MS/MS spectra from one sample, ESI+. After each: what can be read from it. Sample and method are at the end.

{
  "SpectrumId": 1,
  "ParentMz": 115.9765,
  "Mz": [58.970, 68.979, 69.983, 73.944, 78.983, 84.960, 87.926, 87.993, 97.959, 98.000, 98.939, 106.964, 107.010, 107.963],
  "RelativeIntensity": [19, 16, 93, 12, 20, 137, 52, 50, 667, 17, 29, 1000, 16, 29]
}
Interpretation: Likely inorganic or metal-containing ion. Estimated probability 0.80. RT = 23.8 min

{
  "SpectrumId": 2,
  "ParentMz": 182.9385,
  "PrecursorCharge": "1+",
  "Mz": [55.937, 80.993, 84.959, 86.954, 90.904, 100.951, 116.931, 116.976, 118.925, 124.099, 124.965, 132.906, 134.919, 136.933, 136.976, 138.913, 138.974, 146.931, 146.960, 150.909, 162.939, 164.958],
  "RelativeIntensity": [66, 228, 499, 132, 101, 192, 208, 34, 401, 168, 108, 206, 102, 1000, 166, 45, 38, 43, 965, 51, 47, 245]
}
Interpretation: Likely inorganic or metal-containing ion. Estimated probability 0.80. RT = 23.9 min

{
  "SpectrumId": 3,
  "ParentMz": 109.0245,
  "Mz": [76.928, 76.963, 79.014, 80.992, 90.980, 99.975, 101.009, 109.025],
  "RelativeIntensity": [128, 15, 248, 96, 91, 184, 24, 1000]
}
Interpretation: Precursor loses C2H4 to 80.992, CH2O to 79.014. RT = 23.9 min

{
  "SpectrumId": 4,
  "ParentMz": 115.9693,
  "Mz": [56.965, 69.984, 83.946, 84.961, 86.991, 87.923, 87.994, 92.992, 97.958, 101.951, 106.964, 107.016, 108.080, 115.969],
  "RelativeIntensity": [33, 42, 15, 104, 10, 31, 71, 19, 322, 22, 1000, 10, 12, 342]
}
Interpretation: Likely inorganic or metal-containing ion. Estimated probability 0.80. RT = 23.9 min

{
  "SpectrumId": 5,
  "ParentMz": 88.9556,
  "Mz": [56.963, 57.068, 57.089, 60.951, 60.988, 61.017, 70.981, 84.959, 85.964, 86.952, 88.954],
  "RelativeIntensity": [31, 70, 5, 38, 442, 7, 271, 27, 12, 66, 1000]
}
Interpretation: Likely inorganic or metal-containing ion. Estimated probability 0.80. RT = 24.1 min

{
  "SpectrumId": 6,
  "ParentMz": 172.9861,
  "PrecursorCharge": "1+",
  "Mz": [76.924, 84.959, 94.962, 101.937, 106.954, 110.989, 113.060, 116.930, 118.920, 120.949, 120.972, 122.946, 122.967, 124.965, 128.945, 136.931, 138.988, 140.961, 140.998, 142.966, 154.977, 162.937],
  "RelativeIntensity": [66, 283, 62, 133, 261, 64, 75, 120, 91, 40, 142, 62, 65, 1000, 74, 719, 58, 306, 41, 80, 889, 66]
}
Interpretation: Likely inorganic or metal-containing ion. Estimated probability 0.80. RT = 24.4 min

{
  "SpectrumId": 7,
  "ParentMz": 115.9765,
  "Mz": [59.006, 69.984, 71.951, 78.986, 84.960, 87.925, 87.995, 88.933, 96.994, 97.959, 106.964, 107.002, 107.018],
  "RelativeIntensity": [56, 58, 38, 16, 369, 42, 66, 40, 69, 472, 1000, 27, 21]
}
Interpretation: Likely inorganic or metal-containing ion. Estimated probability 0.80. RT = 24.5 min

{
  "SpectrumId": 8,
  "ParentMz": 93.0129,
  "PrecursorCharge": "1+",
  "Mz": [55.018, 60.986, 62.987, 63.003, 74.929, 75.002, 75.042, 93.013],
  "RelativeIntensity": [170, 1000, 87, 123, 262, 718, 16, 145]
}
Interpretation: Likely formula CH4N2OS ([M+H]+, ion CH5N2OS+). Estimated probability 0.84. RT = 24.9 min.
Possible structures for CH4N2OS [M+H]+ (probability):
- 11% hydroxythiourea, NC(=S)NO
- 7% diazenyl-methyl-oxidosulfanium, C[S+]([O-])N=N
- 4% hydroxy (1E)-N-aminomethanimidothioate, NN=CSO
- 3% hydroxy carbamimidothioate, N=C(N)SO
- 3% methoxysulfanyldiazene, COSN=N
- 72% not listed

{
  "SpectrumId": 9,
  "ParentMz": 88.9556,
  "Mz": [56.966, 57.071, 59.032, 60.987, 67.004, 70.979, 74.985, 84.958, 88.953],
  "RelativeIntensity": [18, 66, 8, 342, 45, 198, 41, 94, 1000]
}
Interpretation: Likely inorganic or metal-containing ion. Estimated probability 0.80. RT = 24.9 min

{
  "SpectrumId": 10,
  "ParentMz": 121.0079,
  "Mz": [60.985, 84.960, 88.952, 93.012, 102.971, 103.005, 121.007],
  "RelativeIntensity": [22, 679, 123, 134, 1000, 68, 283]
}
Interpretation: Likely inorganic or metal-containing ion. Estimated probability 0.80. RT = 24.9 min

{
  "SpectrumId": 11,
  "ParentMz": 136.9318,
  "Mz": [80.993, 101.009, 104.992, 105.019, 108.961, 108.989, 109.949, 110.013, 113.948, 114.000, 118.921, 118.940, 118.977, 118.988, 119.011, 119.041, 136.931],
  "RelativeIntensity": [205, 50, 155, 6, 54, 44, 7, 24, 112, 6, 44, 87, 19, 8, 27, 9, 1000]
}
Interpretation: Likely inorganic or metal-containing ion. This scan alone may not settle the call. Estimated probability 0.70. RT = 25.0 min

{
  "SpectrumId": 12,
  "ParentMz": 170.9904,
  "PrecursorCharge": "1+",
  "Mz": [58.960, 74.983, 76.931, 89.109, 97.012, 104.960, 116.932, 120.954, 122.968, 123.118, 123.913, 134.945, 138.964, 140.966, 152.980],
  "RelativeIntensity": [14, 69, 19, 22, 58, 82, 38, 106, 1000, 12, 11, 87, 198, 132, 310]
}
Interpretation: Likely inorganic or metal-containing ion. Estimated probability 0.80. RT = 25.0 min

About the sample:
Organism or sample type: Mus musculus
Acquired on: 6545 Q-TOF LC/MS
Latitude and longitude as deposited: 40.00 N, 83.02 W
Material: bronchoalveolar lavage fluid
Health: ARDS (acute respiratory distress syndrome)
Treatment: LPS, no vesicle treatment
Extract: chloroform-methanol-water (1:3:1)
Study: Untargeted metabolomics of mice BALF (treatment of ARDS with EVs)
